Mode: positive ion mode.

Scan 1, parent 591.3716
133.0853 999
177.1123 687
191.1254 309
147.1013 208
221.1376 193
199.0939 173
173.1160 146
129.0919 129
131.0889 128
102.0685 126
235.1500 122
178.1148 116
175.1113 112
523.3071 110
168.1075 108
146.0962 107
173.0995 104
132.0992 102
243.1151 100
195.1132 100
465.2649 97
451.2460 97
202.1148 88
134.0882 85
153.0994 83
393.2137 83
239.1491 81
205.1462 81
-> Neutral losses: C5H8 to 523.3071. By mass alone: 146.0962 C10H12N+. No formula scored well. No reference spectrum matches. It comes off at 418 s.

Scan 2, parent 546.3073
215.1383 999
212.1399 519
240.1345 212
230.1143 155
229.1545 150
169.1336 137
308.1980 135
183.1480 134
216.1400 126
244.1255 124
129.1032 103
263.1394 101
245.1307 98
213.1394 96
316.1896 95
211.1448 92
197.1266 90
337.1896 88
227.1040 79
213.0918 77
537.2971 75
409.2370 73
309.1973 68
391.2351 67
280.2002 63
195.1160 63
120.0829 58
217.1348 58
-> By mass alone: 169.1336 C9H17N2O+. No formula scored well. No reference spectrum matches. It comes off at 311 s.

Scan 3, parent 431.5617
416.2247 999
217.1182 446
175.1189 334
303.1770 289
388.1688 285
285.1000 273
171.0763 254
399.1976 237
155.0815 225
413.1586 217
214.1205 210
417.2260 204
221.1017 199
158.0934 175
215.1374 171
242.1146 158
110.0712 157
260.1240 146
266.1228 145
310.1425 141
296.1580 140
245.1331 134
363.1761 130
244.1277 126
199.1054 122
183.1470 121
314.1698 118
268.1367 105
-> By mass alone: 171.0763 C7H11N2O3+, 155.0815 C7H11N2O2+. No formula scored well. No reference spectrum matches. It comes off at 217 s.

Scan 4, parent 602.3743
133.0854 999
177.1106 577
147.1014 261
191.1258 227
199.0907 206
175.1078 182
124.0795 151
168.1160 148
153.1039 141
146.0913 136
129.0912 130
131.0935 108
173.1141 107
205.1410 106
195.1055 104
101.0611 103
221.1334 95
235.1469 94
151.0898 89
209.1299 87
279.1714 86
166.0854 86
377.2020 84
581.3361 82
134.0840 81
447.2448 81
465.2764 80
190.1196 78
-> By mass alone: 147.1014 C7H15O3+, 129.0912 C7H13O2+. No formula scored well. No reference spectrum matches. It comes off at 417 s.

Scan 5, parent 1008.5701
779.4658 999
680.3967 756
1008.5713 625 C46H78N11O14+ precursor
780.4698 436
567.3129 362
681.4001 262
468.2448 185
581.3293 172
230.1137 135
339.2021 131
568.3174 117
438.2697 110
226.1188 108 C10H16N3O3+
781.4721 104
652.4009 102
751.4698 97
229.1549 95 C11H21N2O3+
428.2134 88
325.1883 86
341.1810 85
329.1796 63
682.4041 55
582.3328 50
469.2496 43
539.3173 38
752.4730 38
410.2735 38
197.1286 37
-> [M+H]+ of C46H77N11O14; a weak lead is CCC(C)C(NC(=O)C(CCC(=O)O)NC(=O)C(CC(C)C)NC(=O)C(CCC(N)=O)NC(=O)C1CCCN1C(=O)C(N)C(C)C)C(=O)NC(C(=O)N1CCCC1C(=O)NC(CC(N)=O)C(=O)O)C(C)C or something close to it. It comes off at 278 s.
Chance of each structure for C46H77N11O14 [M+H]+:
CCC(C)C(NC(=O)C(CCC(=O)O)NC(=O)C(CC(C)C)NC(=O)C(CCC(N)=O)NC(=O)C1CCCN1C(=O)C(N)C(C)C)C(=O)NC(C(=O)N1CCCC1C(=O)NC(CC(N)=O)C(=O)O)C(C)C, p=0.64
none of these, p=0.36

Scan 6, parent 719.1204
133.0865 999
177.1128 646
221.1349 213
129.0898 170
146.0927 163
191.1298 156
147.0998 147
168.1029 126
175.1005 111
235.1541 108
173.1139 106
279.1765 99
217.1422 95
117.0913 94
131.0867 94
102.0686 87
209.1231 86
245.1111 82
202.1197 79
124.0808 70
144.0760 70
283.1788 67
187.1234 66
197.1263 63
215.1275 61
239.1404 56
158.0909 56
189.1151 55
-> By mass alone: 144.0760 C5H10N3O2+, 133.0865 C6H13O3+, 117.0913 C6H13O2+. No formula scored well. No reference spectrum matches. It comes off at 411 s.

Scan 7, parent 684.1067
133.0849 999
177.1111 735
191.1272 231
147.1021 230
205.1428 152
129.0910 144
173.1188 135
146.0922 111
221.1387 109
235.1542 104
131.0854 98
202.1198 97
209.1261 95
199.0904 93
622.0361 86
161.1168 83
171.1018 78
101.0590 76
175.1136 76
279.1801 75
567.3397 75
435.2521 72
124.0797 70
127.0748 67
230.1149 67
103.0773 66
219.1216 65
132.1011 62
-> By mass alone: 171.1018 C9H15O3+, 147.1021 C7H15O3+, 146.0922 C5H12N3O2+, 131.0854 C10H11+, 129.0910 C7H13O2+. No formula scored well. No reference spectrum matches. It comes off at 431 s.

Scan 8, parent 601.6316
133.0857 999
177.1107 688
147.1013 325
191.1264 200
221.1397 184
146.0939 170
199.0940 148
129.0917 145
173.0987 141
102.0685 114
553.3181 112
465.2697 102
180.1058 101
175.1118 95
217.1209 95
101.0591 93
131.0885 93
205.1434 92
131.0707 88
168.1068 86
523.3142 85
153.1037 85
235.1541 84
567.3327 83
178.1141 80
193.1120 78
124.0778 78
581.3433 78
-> By mass alone: 131.0707 C6H11O3+, 129.0917 C7H13O2+. No formula scored well. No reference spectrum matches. It comes off at 424 s.

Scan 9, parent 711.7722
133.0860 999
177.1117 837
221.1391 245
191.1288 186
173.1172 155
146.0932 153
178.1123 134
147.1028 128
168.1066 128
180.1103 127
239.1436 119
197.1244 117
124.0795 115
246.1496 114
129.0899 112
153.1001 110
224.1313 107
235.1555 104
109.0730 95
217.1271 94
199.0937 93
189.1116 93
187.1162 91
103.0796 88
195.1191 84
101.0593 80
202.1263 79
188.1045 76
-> By mass alone: 173.1172 C9H17O3+, 133.0860 C6H13O3+. No formula scored well. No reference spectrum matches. It comes off at 412 s.

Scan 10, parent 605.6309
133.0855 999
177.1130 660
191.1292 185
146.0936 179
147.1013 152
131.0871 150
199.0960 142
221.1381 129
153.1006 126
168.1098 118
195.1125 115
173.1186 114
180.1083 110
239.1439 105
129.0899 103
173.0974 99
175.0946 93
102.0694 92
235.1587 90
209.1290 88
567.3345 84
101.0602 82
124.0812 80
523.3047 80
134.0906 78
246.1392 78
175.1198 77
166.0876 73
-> By mass alone: 101.0602 C5H9O2+. No formula scored well. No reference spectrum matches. It comes off at 408 s.

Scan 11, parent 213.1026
168.0798 999 C12H10N+ loss of CH3NO
196.0773 359
195.0914 344 C13H11N2+ loss of H2O
167.0728 272 C12H9N+•
169.0809 268
144.0819 174
170.0615 131
198.0785 114 C12H10N2O+•
213.1021 113 C13H13N2O+ precursor
197.0768 99
170.0888 87
185.1088 84
138.1295 77
141.0688 70 C11H9+ loss of C2H4N2O
154.0669 67
143.0806 66
155.0713 60
185.0702 56 C11H9N2O+ loss of C2H4
115.0528 49
142.0646 45 C10H8N+ loss of C3H5NO
98.0648 45
139.0534 44 C11H7+ loss of C2H6N2O
158.0958 44 C11H12N+ loss of C2HNO
183.1470 33
159.0888 32
158.0827 30
186.0720 29
99.0438 26
-> Ion formula probably C13H13N2O+. This spectrum alone may not be enough to confirm it. It comes off at 362 s.

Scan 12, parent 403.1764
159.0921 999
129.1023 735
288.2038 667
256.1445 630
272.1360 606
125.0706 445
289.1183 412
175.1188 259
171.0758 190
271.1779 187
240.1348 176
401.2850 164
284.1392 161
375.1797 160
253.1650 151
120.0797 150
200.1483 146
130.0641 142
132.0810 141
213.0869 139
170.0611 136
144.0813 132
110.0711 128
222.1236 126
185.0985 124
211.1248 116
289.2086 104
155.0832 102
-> By mass alone: 171.0758 C7H11N2O3+, 144.0813 C10H10N+, 132.0810 C9H10N+, 129.1023 C6H13N2O+, 110.0711 C5H8N3+. No formula scored well. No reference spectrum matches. It comes off at 239 s.

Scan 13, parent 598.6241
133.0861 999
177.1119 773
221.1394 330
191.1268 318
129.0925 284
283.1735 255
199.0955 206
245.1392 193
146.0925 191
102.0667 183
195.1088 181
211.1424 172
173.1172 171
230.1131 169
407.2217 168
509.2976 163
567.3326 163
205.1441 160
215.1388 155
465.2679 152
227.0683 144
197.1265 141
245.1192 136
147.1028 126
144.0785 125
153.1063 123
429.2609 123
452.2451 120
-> By mass alone: 173.1172 C9H17O3+, 133.0861 C6H13O3+. No formula scored well. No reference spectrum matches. It comes off at 393 s.

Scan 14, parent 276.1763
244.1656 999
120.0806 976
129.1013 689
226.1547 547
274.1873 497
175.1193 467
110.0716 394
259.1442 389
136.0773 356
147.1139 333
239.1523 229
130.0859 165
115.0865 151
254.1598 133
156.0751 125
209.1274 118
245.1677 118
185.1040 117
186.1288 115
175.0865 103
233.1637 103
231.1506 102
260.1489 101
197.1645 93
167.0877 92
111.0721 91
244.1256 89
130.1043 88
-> By mass alone: 120.0806 C8H10N+. No formula scored well. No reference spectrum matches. It comes off at 222 s.

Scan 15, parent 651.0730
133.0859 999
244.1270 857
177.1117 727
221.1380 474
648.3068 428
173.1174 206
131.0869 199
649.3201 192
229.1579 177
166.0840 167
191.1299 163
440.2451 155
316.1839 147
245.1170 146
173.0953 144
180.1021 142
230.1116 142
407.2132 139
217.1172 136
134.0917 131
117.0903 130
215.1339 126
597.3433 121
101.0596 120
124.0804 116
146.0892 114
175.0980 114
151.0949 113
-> By mass alone: 173.1174 C9H17O3+, 133.0859 C6H13O3+, 101.0596 C5H9O2+. No formula scored well. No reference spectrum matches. It comes off at 397 s.

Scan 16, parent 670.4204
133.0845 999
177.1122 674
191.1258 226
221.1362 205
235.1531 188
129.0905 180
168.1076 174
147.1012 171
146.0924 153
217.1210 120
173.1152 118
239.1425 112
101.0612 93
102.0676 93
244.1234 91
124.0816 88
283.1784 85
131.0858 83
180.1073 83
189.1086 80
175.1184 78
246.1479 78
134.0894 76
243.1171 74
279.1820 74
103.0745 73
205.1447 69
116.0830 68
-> By mass alone: 131.0858 C10H11+. No formula scored well. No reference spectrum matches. It comes off at 405 s.

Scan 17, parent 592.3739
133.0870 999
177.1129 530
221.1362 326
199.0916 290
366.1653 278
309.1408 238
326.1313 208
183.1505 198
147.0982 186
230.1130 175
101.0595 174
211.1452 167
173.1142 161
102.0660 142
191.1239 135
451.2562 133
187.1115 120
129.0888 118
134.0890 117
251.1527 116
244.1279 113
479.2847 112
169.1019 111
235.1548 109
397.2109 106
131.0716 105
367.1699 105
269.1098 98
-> By mass alone: 169.1019 C13H13+, 102.0660 C3H8N3O+. No formula scored well. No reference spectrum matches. It comes off at 397 s.

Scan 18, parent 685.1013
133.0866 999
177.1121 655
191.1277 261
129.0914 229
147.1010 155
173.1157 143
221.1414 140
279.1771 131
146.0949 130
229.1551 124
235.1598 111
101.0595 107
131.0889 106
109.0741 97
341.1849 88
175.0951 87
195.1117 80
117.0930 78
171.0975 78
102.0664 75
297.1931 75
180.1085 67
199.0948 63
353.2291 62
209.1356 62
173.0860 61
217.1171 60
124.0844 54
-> By mass alone: 133.0866 C6H13O3+, 129.0914 C7H13O2+. No formula scored well. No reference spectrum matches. It comes off at 404 s.

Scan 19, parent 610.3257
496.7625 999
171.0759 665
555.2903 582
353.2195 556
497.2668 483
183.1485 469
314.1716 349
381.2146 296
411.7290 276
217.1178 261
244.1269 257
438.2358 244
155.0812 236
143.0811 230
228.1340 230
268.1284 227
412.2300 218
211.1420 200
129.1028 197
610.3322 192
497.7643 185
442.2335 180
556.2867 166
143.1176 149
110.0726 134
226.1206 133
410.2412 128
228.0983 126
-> By mass alone: 171.0759 C7H11N2O3+, 143.0811 C6H11N2O2+, 129.1028 C6H13N2O+. No formula scored well. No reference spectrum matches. It comes off at 237 s.

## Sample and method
Species: Staphylococcus aureus
Instrument: maXis
Preparation in this study: XAD16 resin extracted with methanol, freeze-dried and resuspended; UPLC (Kinetex C18 50x2.1 mm) with maXis Q-TOF, ESI positive, MS/MS.
Study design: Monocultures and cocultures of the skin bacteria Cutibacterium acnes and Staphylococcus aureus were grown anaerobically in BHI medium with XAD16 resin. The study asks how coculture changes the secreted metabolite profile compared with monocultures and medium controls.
This injection: treatment: monoculture; method: C18 reversed phase, maXis Q-TOF, ESI positive; medium: BHI with XAD16; material: culture XAD16 extract; setting: anaerobic; extract: methanol-water (4:1); strain: JE2
Data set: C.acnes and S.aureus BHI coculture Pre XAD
